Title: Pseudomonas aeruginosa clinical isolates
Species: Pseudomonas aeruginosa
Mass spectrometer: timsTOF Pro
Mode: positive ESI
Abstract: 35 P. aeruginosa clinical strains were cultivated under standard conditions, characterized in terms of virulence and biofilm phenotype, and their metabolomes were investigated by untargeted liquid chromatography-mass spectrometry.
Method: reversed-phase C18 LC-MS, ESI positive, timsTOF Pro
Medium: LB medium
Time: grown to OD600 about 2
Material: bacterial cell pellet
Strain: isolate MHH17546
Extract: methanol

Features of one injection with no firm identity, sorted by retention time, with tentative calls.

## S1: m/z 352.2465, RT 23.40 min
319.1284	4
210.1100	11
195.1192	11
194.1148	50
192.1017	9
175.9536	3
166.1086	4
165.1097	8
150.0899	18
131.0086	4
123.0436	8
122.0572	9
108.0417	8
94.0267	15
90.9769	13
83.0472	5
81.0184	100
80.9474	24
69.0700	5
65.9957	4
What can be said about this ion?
C18H35NNaO4+; most likely C18H35NO4 as [M+Na]+. No structure assigned.
Annotated peaks: 69.0700: C5H9+; 81.0184: CH5O4+; 83.0472: C3H8NaO+; 94.0267: C3H5NNaO+; 108.0417: C4H7NNaO+; 122.0572: C5H9NNaO+; 123.0436: C7H7O2+; 150.0899: C7H13NNaO+; 194.1148: C9H17NNaO2+; 210.1100: C9H17NNaO3+
Chance of each structure for C18H35NO4 [M+Na]+: CCCCCCCCC1OOC(CCCCCCCC(N)=O)O1 (in silico) 0.19; none of these 0.81

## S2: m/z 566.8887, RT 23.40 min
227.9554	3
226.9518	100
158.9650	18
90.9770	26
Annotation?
Reads as inorganic or metal-containing ion.

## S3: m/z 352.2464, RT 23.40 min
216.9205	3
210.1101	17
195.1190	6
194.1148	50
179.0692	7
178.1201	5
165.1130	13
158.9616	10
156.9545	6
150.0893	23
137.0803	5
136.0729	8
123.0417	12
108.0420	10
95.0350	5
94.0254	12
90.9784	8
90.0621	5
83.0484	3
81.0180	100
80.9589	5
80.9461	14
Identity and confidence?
C18H35NNaO4+; most likely C18H35NO4 as [M+Na]+. No structure assigned.
Annotated peaks: 81.0180: CH5O4+; 94.0254: C3H5NNaO+; 108.0420: C4H7NNaO+; 123.0417: C5H8NaO2+; 136.0729: C6H11NNaO+; 137.0803: C5H13O4+; 150.0893: C7H13NNaO+; 165.1130: C7H17O4+; 178.1201: C9H17NNaO+; 194.1148: C9H17NNaO2+; 210.1101: C9H17NNaO3+
Chance of each structure for C18H35NO4 [M+Na]+: CCCCCCCCC1OOC(CCCCCCCC(N)=O)O1 (in silico) 0.19; none of these 0.81

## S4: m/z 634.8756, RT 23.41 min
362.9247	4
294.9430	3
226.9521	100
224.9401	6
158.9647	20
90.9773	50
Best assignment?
Reads as inorganic or metal-containing ion.

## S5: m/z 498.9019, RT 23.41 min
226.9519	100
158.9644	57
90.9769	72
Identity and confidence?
Likely salt cluster ion: C7H3O10F6Na6+.

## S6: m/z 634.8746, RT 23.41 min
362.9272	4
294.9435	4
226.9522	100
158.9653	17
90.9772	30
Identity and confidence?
Reads as inorganic or metal-containing ion.

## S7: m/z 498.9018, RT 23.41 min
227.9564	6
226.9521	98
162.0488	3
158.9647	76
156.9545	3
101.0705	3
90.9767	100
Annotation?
Likely salt cluster ion: C7H3O10F6Na6+.

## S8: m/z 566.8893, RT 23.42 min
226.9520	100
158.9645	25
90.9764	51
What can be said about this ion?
Reads as inorganic or metal-containing ion.

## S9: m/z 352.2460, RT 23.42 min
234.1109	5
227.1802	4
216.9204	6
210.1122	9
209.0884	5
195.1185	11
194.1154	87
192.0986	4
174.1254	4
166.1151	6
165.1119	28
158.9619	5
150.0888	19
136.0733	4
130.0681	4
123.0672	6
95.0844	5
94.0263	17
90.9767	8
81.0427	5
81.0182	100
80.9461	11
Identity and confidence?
C18H35NNaO4+; most likely C18H35NO4 as [M+Na]+. No structure assigned.
Annotated peaks: 81.0182: CH5O4+; 94.0263: C3H5NNaO+; 136.0733: C6H11NNaO+; 150.0888: C7H13NNaO+; 165.1119: C7H17O4+; 174.1254: C10H17NNa+; 194.1154: C9H17NNaO2+; 227.1802: C17H23+
Chance of each structure for C18H35NO4 [M+Na]+: CCCCCCCCC1OOC(CCCCCCCC(N)=O)O1 (in silico) 0.19; none of these 0.81

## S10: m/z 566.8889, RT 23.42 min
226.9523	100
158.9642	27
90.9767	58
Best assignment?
Reads as inorganic or metal-containing ion.

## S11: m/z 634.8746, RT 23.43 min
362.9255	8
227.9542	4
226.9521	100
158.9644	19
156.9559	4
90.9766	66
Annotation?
Reads as inorganic or metal-containing ion.

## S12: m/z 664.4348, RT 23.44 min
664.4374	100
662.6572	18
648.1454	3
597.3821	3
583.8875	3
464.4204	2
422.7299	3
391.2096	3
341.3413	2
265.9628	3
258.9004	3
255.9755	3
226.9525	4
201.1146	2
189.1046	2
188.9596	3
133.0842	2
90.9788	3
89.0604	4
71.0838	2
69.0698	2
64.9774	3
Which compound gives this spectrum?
Small ions: 89.0604 C4H9O2+, 69.0698 C5H9+.

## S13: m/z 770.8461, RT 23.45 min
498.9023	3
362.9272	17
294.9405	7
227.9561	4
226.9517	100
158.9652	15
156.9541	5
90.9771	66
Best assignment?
Likely salt cluster ion: C8H15O23P2Na10+.

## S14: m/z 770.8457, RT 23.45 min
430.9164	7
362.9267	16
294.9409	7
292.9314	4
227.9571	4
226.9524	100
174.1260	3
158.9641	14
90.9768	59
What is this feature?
Likely salt cluster ion: C8H15O23P2Na10+.

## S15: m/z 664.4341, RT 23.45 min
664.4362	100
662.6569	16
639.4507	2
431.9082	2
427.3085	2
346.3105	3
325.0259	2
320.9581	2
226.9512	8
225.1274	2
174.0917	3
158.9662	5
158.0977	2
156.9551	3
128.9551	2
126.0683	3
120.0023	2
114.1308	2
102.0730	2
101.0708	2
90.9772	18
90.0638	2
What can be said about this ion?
Small ions: 101.0708 C4H9N2O+.

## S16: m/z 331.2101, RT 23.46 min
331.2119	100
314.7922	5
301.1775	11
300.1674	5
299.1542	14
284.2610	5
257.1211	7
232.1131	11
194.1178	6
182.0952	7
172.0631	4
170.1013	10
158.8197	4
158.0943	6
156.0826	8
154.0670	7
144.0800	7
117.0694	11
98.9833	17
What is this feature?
Mass differences fit CH5N to 300.1674. Small ions: 117.0694 C9H9+.

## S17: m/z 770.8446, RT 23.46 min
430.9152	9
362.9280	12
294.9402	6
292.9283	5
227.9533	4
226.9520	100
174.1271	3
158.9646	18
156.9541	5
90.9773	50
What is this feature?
Likely salt cluster ion: C8H15O23P2Na10+.

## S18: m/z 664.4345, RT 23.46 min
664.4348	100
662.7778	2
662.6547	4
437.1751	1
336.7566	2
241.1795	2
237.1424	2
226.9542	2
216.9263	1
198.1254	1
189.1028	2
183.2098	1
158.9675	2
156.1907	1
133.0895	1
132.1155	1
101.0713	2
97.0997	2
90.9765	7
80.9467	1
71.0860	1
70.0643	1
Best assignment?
Small ions: 101.0713 C4H9N2O+, 71.0860 C5H11+.

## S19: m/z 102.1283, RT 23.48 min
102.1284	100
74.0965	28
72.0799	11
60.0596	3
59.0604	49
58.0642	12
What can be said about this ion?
Mass differences fit C2H4 to 74.0965. Small ions: 74.0965 C4H12N+.

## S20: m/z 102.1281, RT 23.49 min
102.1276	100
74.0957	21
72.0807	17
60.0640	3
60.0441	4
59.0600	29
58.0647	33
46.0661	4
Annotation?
[M+H]+ of C6H15N, probably Triethylamine, CCN(CC)CC. Likely class: Organonitrogen compounds.
Annotated peaks: 46.0661: C2H8N+ loss of C4H8; 58.0647: C3H8N+ loss of C3H8; 72.0807: C4H10N+ loss of C2H6; 74.0957: C4H12N+ loss of C2H4; 102.1276: C6H16N+ precursor
Chance of each structure for C6H15N [M+H]+: Triethylamine, CCN(CC)CC 0.74; none of these 0.26

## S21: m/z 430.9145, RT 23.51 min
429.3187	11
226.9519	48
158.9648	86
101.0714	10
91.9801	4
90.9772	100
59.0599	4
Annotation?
Likely salt cluster ion: C6H6O12Na7+.

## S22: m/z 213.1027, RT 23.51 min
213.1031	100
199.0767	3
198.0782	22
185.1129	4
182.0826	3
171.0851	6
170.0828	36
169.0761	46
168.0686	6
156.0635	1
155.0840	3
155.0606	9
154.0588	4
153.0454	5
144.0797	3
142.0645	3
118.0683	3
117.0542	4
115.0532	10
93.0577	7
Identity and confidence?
[M+H]+ of C13H12N2O; best candidate, uncertain: Harmine, COc1ccc2c(c1)[nH]c1c(C)nccc12. A better scan would help confirm this.
Annotated peaks: 93.0577: C6H7N+•; 142.0645: C10H8N+ loss of C3H5NO; 155.0606: C10H7N2+ loss of C3H6O; 168.0686: C11H8N2+•; 169.0761: C11H9N2+ loss of C2H4O; 198.0782: C12H10N2O+•; 213.1031: C13H13N2O+ precursor
Chance of each structure for C13H12N2O [M+H]+: Harmine, COc1ccc2c(c1)[nH]c1c(C)nccc12 0.56; 4-Methoxy-1-methyl-9h-pyrido[3,4-b]indole, COc1cnc(C)c2[nH]c3ccccc3c12 0.10; 6-Methoxyharman, COc1ccc2[nH]c3c(C)nccc3c2c1 0.06; none of these 0.28
